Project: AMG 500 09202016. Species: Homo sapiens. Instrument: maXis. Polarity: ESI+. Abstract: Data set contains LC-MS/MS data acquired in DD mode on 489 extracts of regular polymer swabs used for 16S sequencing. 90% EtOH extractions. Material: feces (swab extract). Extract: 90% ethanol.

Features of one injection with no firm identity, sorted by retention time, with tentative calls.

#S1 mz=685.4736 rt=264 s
strong (>30%): 227.1996 [C14H27O2+]
medium (5-30%): 89.0585 [C4H9O2+] 133.0849 [C6H13O3+] 228.2029
weak (<5%): 87.0434 177.1111 [C8H17O4+] 229.2042 271.2253 359.2812 685.4755 [C34H69O13+ precursor]
Result: Likely CCCCCCCCCCCC(=O)OCCOCCOCCOCCOCCOCCOCCOCCOCCOCCOCCO or a close isomer (C34H68O13, [M+H]+). Class: Fatty Acyls.
Structure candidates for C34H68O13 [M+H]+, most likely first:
74% CCCCCCCCCCCC(=O)OCCOCCOCCOCCOCCOCCOCCOCCOCCOCCOCCO
26% other

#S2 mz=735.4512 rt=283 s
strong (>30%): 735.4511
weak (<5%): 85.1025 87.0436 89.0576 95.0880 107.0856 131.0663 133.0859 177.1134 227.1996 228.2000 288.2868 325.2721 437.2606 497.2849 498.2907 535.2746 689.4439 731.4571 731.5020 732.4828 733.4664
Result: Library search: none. No confident formula. Neutral losses: CH2O2 to 689.4439. Small ions: 133.0859 C6H13O3+, 107.0856 C8H11+, 87.0436 C4H7O2+. Often a marker: 133.0859 (polyethylene glycol unit); isomers are possible.

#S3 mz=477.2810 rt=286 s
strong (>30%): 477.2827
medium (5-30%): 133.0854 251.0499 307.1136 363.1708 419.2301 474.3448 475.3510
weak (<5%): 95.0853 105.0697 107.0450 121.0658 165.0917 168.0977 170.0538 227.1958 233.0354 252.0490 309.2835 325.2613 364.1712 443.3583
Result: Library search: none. No confident formula. Small ions: 170.0538 C6H8N3O3+, 133.0854 C6H13O3+, 105.0697 C8H9+, 95.0853 C7H11+. Often a marker: 133.0854 (polyethylene glycol unit); isomers are possible.

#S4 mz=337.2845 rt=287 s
strong (>30%): 99.0545 [C4H7N2O+] 337.2830 [C20H37N2O2+ precursor]
medium (5-30%): 82.0280 [C4H4NO+] 95.0862
weak (<5%): 81.0699 [C6H9+] 103.0756 [C5H11O2+] 110.1011 120.0897 123.0789 [C8H11O+] 135.1185 155.0884 174.1314 195.0836 239.2494 256.2585 257.2598 259.1884 265.7067 275.7211 296.1830 306.9112 309.2854
Result: Tentative composition C20H37N2O2+.

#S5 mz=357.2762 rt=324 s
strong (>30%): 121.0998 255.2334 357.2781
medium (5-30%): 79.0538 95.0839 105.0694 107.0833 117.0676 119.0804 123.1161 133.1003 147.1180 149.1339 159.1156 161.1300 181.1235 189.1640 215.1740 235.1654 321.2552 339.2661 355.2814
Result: Tentative composition C24H37O2+. A better scan would help confirm this.

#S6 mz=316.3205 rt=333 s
strong (>30%): 255.2304 298.3097 [C19H40NO+ (loss of H2O)] 316.3201 [C19H42NO2+ precursor]
medium (5-30%): 81.0689 [C6H9+] 83.0858 [C6H11+] 211.2034 256.2362 268.2998 280.2971 [C19H38N+ (loss of 2 H2O)] 299.3153
weak (<5%): 95.0841 [C7H11+] 97.0987 109.1002 [C8H13+] 204.1947 243.2072 254.2859 255.2880 269.2738 269.3045 281.3070 310.6643 314.3021
Result: Tentative composition C19H42NO2+.

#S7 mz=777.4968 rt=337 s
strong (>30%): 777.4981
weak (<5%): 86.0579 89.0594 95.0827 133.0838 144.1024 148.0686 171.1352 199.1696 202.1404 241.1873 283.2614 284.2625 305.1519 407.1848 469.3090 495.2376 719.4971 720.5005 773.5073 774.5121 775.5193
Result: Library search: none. No confident formula. Small ions: 89.0594 C4H9O2+. Often a marker: 89.0594 (polyethylene glycol unit); isomers are possible.

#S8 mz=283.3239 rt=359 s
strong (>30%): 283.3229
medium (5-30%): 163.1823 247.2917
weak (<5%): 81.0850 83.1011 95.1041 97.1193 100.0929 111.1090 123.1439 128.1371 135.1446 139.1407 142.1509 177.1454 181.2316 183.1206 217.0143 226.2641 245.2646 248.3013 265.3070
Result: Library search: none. No confident formula.

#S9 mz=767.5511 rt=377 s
strong (>30%): 171.1370 [C10H19O2+] 227.1994 [C14H27O2+] 311.2937 [C20H39O2+]
medium (5-30%): 133.0847 [C6H13O3+] 172.1402 228.2034 312.2982 763.4987 764.5019
weak (<5%): 89.0583 [C4H9O2+] 177.1109 199.1674 215.1628 221.1358 229.2074 271.2240 303.2161 359.2759 443.3731 464.2820 465.2815 765.5004
Result: [M+H]+ of C40H78O13; a weak lead is CCCCCCCCCCCC(=O)OCCOCCOCCOCCOCCOCCOCCOCCOCCOCCOC(=O)CCCCCCC or something close to it.
Structure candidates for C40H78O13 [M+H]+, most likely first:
37% CCCCCCCCCCCC(=O)OCCOCCOCCOCCOCCOCCOCCOCCOCCOCCOC(=O)CCCCCCC
13% CCCCCCCCCCCCCCCCCC(=O)OCCOCCOCCOCCOCCOCCOCCOCCOCCOCCOC(C)=O
4% CCCCCCCCCCCC(=O)OCCOCCOCCOCCOCCOCCOCCOCCOCCOCCOC(=O)C(CC)CCCC
46% other

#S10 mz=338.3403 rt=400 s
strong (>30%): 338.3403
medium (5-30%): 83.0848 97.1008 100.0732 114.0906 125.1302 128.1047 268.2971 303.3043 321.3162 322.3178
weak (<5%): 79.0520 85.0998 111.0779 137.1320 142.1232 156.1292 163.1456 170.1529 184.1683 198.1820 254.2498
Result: Ion formula C22H44NO+; adduct and structure open. A better scan would help confirm this.

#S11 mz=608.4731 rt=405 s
strong (>30%): 171.1373 [C10H19O2+] 227.1999 [C14H27O2+]
medium (5-30%): 172.1406 228.2024 608.4740 [C32H66NO9+ precursor]
weak (<5%): 109.1003 115.0749 117.0889 215.1606 223.0589 299.0596 303.2179 311.2936 413.2509 591.4407 605.4422
Result: Likely CCCCCCCCCCCC(=O)OCCOCCOCCOCCOCCOCCOC(=O)CCCCCCC or a close isomer (C32H62O9, [M+NH4]+). Class: Glycerolipids.
Structure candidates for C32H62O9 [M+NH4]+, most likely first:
75% CCCCCCCCCCCC(=O)OCCOCCOCCOCCOCCOCCOC(=O)CCCCCCC
4% CCCCCCCCCCCC(=O)OCCOCCOCCOCCOCCOCCOC(=O)C(CC)CCCC
21% other

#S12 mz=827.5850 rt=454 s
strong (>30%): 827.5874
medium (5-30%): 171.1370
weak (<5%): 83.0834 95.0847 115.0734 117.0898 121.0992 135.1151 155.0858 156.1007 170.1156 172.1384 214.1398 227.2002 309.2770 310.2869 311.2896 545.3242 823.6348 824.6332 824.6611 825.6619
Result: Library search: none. No confident formula. Small ions: 135.1151 C10H15+, 95.0847 C7H11+.

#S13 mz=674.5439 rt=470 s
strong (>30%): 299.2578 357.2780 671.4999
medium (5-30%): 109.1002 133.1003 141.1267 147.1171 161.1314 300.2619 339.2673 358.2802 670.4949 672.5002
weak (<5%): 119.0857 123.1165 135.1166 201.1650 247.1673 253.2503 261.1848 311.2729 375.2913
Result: Tentative composition C42H73O6+. What was isolated is the M+1 isotope of that ion.

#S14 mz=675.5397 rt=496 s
strong (>30%): 227.1996 [C14H27O2+] 255.2310 [C16H31O2+]
medium (5-30%): 228.2032 256.2350
weak (<5%): 257.2367
Result: Tentative composition C38H75O9+. This ion alone may not settle the call.

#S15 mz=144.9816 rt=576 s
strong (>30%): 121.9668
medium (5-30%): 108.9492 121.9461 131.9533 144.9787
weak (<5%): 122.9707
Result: Ion formula C2H7ClO3P+; adduct and structure open. Some main peaks are unassigned, so the spectrum may be mixed.

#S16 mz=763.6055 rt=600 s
strong (>30%): 763.6054 [C44H84NaO8+ precursor]
medium (5-30%): 309.2776 [C20H37O2+]
weak (<5%): 283.2602 [C18H35O2+] 285.2674 310.2819 311.2933 [C20H39O2+] 601.4897 602.4813 603.4978 760.6667 761.6725
Result: C44H84NaO8+; most likely C44H84O8 as [M+Na]+. No structure assigned.
Structure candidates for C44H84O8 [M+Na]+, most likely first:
17% CCCCCCCCC=CCCCCCCCC(=O)OCCOCCOCCOCCOCCOC(=O)CCCCCCCCCCCCCCC (in silico)
83% other

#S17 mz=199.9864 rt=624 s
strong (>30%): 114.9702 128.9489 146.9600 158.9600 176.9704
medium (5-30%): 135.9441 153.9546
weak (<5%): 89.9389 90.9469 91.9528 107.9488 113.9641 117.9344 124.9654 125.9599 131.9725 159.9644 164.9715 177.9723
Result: Likely inorganic or metal-containing ion.

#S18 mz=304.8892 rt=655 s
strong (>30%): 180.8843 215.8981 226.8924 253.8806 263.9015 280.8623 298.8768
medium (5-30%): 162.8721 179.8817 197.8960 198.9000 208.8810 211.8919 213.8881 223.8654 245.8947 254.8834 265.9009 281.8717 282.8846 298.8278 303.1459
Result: Likely inorganic or metal-containing ion. A better scan would help confirm this.

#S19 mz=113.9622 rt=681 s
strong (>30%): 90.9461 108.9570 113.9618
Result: Likely inorganic or metal-containing ion. A better scan would help confirm this.

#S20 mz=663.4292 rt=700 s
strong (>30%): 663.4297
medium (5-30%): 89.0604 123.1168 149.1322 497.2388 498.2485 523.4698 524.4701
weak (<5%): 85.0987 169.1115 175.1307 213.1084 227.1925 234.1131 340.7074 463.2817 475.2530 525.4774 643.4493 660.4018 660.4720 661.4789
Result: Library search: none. No confident formula. Small ions: 149.1322 C11H17+, 123.1168 C9H15+.

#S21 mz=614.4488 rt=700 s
strong (>30%): 227.2002 [C14H27O2+]
medium (5-30%): 79.0503 89.0582 [C4H9O2+] 133.0883 139.0647 177.1127 178.1581 [C12H20N+] 228.2039 359.2802 371.2224 [C16H35O9+] 533.4844 597.4182 [C30H61O11+ (loss of NH3)] 598.4213 611.4258
weak (<5%): 119.1000 184.1709 260.1509 354.3266 434.3950 [C28H52NO2+] 437.2312 453.6919 585.3883
Result: Tentative composition C30H64NO11+.
Structure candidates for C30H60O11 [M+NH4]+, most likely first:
43% CCCCCCCCCCCC(=O)OCCOCCOCCOCCOCCOCCOCCOCCOCCO
57% other

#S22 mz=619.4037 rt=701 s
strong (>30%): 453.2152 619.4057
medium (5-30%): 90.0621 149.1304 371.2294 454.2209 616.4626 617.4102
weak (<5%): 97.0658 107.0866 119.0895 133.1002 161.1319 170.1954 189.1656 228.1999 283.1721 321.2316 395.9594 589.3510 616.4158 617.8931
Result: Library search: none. No confident formula. Small ions: 161.1319 C12H17+, 133.1002 C10H13+.
